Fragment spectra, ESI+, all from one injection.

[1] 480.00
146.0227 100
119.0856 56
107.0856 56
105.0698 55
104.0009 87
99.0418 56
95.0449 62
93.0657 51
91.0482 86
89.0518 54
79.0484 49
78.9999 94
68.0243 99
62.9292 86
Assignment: Likely inorganic or metal-containing ion. A better scan would help confirm this. (p = 0.78). It comes off at 524 s.

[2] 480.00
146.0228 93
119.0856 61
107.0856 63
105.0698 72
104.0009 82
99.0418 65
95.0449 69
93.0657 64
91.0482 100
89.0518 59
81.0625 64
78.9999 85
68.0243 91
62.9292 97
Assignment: Likely inorganic or metal-containing ion. A better scan would help confirm this. (p = 0.78). It comes off at 525 s.

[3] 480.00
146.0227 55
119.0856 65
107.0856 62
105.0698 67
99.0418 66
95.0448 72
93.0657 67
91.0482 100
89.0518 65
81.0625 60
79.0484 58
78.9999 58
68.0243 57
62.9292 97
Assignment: Likely inorganic or metal-containing ion. A better scan would help confirm this. (p = 0.78). It comes off at 525 s.

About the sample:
Species named by the depositors: Water
Material: drinking water passive sampler extract
Method: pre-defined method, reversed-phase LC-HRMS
